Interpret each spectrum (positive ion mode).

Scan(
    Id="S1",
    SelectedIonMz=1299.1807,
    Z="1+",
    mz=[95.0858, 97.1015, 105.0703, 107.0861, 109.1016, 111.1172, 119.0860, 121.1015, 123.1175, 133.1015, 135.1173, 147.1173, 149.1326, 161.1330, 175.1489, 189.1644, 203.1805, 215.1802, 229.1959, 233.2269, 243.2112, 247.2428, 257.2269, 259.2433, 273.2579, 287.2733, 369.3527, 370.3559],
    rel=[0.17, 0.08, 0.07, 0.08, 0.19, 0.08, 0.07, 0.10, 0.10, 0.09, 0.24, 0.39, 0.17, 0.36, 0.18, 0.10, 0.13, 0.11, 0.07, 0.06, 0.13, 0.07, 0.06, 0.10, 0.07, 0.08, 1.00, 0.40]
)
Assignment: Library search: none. Formula: undetermined. Low-mass fragments fit 161.1330 C12H17+, 147.1173 C11H15+, 135.1173 C10H15+, 133.1015 C10H13+, 123.1175 C9H15+, 121.1015 C9H13+, 119.0860 C9H11+, 111.1172 C8H15+, 109.1016 C8H13+, 107.0861 C8H11+, 105.0703 C8H9+, 97.1015 C7H13+, 95.0858 C7H11+. Retention 1296 s. CE 27.5.

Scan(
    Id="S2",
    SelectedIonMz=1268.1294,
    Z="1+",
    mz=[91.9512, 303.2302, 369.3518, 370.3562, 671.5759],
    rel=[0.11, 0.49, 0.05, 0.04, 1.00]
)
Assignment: The ion is C86H148NaO4+. Another ion of the same compound would help confirm this. Some main peaks are unassigned, so the spectrum may be mixed. Retention 1296 s. CE 27.5.

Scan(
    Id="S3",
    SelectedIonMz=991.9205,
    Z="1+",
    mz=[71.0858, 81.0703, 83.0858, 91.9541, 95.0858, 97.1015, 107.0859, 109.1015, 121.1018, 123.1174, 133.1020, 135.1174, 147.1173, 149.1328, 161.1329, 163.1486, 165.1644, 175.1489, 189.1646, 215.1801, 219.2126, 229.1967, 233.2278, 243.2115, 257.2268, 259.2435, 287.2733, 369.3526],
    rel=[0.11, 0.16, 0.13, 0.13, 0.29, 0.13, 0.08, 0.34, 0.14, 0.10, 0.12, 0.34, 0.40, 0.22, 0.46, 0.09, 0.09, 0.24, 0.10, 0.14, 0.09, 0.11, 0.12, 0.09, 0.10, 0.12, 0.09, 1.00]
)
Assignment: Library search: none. Formula: undetermined. Low-mass fragments fit 165.1644 C12H21+, 163.1486 C12H19+, 161.1329 C12H17+, 149.1328 C11H17+, 147.1173 C11H15+, 135.1174 C10H15+, 133.1020 C10H13+, 123.1174 C9H15+, 121.1018 C9H13+, 109.1015 C8H13+, 107.0859 C8H11+, 97.1015 C7H13+, 95.0858 C7H11+, 83.0858 C6H11+, 81.0703 C6H9+, 71.0858 C5H11+. Retention 1296 s. CE 27.5.

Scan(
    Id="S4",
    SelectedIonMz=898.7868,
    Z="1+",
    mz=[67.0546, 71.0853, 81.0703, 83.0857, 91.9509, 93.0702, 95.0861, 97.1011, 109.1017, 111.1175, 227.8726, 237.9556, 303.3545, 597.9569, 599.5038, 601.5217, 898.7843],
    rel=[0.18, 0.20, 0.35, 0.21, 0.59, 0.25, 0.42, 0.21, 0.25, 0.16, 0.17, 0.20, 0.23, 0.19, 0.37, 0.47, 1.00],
    annotation=["C5H7+", "C5H11+", "C6H9+", "C6H11+", "", "C7H9+", "C7H11+", "C7H13+", "C8H13+", "C8H15+", "", "", "", "", "C39H67O4+", "C39H69O4+", "C57H104NO6+ (precursor)"]
)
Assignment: The ion is C57H104NO6+. Likely class: Glycerolipids. Estimated probability 0.99. Retention 1296 s. CE 27.5.

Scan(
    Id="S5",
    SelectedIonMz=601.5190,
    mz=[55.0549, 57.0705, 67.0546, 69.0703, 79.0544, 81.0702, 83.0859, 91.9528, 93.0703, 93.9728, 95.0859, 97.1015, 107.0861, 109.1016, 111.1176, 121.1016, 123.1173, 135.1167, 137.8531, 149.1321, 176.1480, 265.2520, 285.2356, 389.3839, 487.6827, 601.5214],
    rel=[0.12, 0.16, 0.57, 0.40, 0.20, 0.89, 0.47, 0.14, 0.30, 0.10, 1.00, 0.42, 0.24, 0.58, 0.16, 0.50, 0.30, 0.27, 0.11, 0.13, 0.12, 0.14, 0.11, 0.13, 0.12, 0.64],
    annotation=["C4H7+", "C4H9+", "C5H7+", "C5H9+", "C6H7+", "C6H9+", "C6H11+", "", "C7H9+", "", "C7H11+", "C7H13+", "C8H11+", "C8H13+", "C8H15+", "C9H13+", "C9H15+", "C10H15+", "", "C11H17+", "", "C18H33O+", "", "", "", "C39H69O4+ (precursor)"]
)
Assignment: C39H69O4+; most likely C39H70O5 as [M+H-H2O]+. No structure assigned. Likely class: Glycerolipids. Estimated probability 0.89. Retention 1296 s. CE 27.5.

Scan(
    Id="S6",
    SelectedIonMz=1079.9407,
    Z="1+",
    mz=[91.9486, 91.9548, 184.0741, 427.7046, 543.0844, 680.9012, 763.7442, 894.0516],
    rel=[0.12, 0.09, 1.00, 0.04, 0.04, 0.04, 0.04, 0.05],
    annotation=["", "", "C5H15NO4P+", "", "", "", "", ""]
)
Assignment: Tentative composition C65H128N2O7P+. This scan alone may not settle the call. Estimated probability 0.70. Retention 1297 s. CE 27.5.

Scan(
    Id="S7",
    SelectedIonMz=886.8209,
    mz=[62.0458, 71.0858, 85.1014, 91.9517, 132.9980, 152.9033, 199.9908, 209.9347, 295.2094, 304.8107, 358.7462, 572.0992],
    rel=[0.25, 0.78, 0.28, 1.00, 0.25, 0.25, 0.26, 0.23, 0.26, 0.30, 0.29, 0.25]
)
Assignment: The ion is C57H108NO5+. This scan alone may not settle the call. Some main peaks are unassigned, so the spectrum may be mixed. Retention 1297 s. CE 27.5.

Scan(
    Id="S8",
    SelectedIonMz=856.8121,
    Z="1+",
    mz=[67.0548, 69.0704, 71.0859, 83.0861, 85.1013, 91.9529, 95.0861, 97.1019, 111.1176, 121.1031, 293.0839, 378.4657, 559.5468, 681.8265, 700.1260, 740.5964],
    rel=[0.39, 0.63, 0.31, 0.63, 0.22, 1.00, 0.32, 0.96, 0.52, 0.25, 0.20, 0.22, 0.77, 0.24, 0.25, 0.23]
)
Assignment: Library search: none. Formula: undetermined. Low-mass fragments fit 111.1176 C8H15+, 97.1019 C7H13+, 95.0861 C7H11+, 85.1013 C6H13+, 83.0861 C6H11+, 71.0859 C5H11+, 69.0704 C5H9+, 67.0548 C5H7+. Retention 1297 s. CE 27.5.

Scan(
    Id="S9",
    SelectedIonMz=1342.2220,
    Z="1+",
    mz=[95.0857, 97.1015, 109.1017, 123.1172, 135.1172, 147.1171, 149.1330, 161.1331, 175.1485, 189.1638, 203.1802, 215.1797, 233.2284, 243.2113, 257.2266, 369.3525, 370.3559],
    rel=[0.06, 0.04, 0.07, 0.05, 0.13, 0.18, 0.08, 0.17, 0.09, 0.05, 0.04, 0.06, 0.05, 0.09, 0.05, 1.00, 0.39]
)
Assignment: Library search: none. Formula: undetermined. Low-mass fragments fit 161.1331 C12H17+, 149.1330 C11H17+, 147.1171 C11H15+, 135.1172 C10H15+, 109.1017 C8H13+, 95.0857 C7H11+. Retention 1298 s. CE 27.5.

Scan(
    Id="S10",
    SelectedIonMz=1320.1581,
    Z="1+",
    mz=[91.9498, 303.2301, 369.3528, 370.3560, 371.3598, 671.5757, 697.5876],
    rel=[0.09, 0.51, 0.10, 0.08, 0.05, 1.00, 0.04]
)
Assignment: Tentative composition C90H152NaO4+. Some main peaks are unassigned, so the spectrum may be mixed. Retention 1299 s. CE 27.5.

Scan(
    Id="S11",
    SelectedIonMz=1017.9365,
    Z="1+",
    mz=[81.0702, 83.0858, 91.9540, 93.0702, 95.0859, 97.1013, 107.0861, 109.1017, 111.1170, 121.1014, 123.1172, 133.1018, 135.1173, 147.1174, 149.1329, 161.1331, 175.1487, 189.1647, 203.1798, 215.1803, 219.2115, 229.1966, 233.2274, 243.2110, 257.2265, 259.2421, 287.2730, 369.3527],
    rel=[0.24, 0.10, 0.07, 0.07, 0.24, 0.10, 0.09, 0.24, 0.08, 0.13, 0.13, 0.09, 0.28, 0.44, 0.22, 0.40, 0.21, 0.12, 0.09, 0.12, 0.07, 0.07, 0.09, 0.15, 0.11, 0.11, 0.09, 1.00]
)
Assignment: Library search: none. Formula: undetermined. Low-mass fragments fit 161.1331 C12H17+, 149.1329 C11H17+, 147.1174 C11H15+, 135.1173 C10H15+, 133.1018 C10H13+, 123.1172 C9H15+, 121.1014 C9H13+, 111.1170 C8H15+, 109.1017 C8H13+, 107.0861 C8H11+, 97.1013 C7H13+, 95.0859 C7H11+, 93.0702 C7H9+, 83.0858 C6H11+, 81.0702 C6H9+. Retention 1299 s. CE 27.5.

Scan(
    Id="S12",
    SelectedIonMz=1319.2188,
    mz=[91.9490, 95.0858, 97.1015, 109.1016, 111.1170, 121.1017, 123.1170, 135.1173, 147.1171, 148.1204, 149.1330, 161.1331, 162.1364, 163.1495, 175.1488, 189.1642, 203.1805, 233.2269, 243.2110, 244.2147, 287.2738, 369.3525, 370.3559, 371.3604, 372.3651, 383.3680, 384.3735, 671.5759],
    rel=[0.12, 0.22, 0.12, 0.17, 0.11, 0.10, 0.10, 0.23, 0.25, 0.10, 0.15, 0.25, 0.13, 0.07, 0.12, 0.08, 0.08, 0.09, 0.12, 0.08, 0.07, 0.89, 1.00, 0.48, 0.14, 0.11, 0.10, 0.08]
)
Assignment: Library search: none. Formula: undetermined. Low-mass fragments fit 163.1495 C12H19+, 161.1331 C12H17+, 149.1330 C11H17+, 147.1171 C11H15+, 135.1173 C10H15+, 123.1170 C9H15+, 121.1017 C9H13+, 111.1170 C8H15+, 109.1016 C8H13+, 97.1015 C7H13+, 95.0858 C7H11+. Retention 1299 s. CE 27.5.

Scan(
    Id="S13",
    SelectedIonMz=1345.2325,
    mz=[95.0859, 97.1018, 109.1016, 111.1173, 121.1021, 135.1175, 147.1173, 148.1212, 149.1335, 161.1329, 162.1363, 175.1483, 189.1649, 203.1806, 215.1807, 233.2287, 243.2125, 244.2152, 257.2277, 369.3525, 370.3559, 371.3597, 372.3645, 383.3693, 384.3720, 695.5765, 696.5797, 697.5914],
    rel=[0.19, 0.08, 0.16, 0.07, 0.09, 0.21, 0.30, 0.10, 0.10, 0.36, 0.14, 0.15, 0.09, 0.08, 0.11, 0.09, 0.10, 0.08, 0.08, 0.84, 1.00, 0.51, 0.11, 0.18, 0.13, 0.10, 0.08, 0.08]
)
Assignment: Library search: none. Formula: undetermined. Low-mass fragments fit 161.1329 C12H17+, 149.1335 C11H17+, 147.1173 C11H15+, 135.1175 C10H15+, 121.1021 C9H13+, 111.1173 C8H15+, 109.1016 C8H13+, 97.1018 C7H13+, 95.0859 C7H11+. Retention 1299 s. CE 27.5.

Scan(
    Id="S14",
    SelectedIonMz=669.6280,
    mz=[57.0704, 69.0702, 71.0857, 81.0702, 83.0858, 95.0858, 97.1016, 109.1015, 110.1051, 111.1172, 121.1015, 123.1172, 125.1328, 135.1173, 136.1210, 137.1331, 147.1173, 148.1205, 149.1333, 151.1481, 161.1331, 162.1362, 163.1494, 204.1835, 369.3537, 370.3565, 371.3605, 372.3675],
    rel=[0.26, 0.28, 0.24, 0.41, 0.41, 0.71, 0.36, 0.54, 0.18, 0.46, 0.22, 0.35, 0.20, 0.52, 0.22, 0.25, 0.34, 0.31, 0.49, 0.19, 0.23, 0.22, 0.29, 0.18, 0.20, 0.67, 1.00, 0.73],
    annotation=["C4H9+", "C5H9+", "C5H11+", "C6H9+", "C6H11+", "C7H11+", "C7H13+", "C8H13+", "", "C8H15+", "C9H13+", "C9H15+", "C9H17+", "C10H15+", "", "C10H17+", "C11H15+", "", "C11H17+", "C11H19+", "C12H17+", "", "C12H19+", "", "C27H45+", "", "", ""]
)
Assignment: Tentative composition C44H81N2O2+. This spectrum alone may not be enough to confirm it. Estimated probability 0.63. Retention 1300 s. CE 27.5.
Chance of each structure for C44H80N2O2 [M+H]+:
  CCCCCCCCCCCCCCCCCC(=O)NCc1cccc(CNC(=O)CCCCCCCCCCCCCCCCC)c1 (0.32)
  something else (0.68)

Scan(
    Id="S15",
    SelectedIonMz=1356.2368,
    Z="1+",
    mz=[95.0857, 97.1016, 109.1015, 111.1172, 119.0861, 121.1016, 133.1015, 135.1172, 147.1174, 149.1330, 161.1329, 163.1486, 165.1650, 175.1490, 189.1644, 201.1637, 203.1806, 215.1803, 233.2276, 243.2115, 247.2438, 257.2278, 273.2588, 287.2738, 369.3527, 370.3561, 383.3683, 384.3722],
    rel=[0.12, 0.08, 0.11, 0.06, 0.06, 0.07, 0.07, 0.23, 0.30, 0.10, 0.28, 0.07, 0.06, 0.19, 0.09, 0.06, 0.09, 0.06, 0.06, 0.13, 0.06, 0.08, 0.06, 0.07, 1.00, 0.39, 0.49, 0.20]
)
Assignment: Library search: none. Formula: undetermined. Low-mass fragments fit 165.1650 C12H21+, 163.1486 C12H19+, 161.1329 C12H17+, 149.1330 C11H17+, 147.1174 C11H15+, 135.1172 C10H15+, 133.1015 C10H13+, 121.1016 C9H13+, 119.0861 C9H11+, 111.1172 C8H15+, 109.1015 C8H13+, 97.1016 C7H13+, 95.0857 C7H11+. Retention 1301 s. CE 27.5.

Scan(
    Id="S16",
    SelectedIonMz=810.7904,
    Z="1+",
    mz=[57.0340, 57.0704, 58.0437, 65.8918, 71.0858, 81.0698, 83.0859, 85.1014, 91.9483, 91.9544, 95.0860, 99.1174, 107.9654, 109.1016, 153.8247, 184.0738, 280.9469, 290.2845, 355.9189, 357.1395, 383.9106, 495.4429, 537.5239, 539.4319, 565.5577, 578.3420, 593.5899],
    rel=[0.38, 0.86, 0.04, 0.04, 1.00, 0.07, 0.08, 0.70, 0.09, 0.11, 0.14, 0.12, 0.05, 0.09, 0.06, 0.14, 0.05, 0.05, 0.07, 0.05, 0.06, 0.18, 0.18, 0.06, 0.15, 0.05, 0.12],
    annotation=["C3H5O+", "C4H9+", "", "", "C5H11+", "C6H9+", "C6H11+", "C6H13+", "", "", "C7H11+", "C7H15+", "", "C8H13+", "", "", "", "C20H36N+", "", "", "", "", "C35H69O3+", "", "C37H73O3+", "", "C39H77O3+"]
)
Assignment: C51H104NO5+; most likely C51H100O5 as [M+NH4]+. No structure assigned. Likely class: Glycerolipids. Estimated probability 0.85. Retention 1302 s. CE 27.5.

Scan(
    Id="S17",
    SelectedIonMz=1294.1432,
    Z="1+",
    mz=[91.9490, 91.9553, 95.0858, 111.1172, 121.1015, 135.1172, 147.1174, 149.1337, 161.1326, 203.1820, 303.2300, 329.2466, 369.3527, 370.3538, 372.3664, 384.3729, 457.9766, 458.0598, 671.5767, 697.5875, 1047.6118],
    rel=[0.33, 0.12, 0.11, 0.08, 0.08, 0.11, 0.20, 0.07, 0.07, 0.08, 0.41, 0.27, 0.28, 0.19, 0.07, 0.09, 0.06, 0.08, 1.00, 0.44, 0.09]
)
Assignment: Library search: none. Formula: undetermined. Low-mass fragments fit 149.1337 C11H17+, 147.1174 C11H15+, 135.1172 C10H15+, 121.1015 C9H13+, 111.1172 C8H15+, 95.0858 C7H11+. Retention 1302 s. CE 27.5.

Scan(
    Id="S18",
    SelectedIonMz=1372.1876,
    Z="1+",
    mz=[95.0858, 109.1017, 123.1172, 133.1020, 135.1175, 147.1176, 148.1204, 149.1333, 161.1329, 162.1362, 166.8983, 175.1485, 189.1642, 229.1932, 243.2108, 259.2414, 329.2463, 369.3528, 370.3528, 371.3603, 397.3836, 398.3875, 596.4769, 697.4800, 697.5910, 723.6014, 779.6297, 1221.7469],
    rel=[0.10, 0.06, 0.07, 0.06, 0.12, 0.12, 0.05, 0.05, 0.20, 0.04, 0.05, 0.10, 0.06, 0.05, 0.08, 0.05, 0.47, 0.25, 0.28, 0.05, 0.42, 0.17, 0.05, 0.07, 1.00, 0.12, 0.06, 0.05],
    annotation=["C7H11+", "C8H13+", "C9H15+", "C10H13+", "C10H15+", "C11H15+", "", "C11H17+", "C12H17+", "", "", "C13H19+", "C14H21+", "", "", "", "", "", "", "", "", "", "", "", "", "", "", ""]
)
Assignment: The ion is C94H156NaO4+. Likely class: Steroids and steroid derivatives. Another ion of the same compound would help confirm this. Estimated probability 0.97. Retention 1302 s. CE 27.5.

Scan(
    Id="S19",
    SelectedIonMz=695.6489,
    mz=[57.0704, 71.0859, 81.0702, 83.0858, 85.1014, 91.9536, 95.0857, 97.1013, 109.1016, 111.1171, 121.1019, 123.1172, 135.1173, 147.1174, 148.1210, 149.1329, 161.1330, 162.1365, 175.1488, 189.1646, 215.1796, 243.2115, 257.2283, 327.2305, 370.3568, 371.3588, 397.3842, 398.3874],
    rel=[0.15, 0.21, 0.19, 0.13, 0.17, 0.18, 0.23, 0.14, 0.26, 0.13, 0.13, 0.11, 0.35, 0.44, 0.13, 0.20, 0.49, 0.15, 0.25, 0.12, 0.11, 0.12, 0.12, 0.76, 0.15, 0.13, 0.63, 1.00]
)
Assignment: Tentative composition C47H84NO2+. Likely class: Steroids and steroid derivatives. The selected precursor is its M+1 isotope peak. Estimated probability 0.86. The spectrum may be mixed. Retention 1302 s. CE 27.5.

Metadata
Acquired on: Thermo Q Exactive Orbitrap
Study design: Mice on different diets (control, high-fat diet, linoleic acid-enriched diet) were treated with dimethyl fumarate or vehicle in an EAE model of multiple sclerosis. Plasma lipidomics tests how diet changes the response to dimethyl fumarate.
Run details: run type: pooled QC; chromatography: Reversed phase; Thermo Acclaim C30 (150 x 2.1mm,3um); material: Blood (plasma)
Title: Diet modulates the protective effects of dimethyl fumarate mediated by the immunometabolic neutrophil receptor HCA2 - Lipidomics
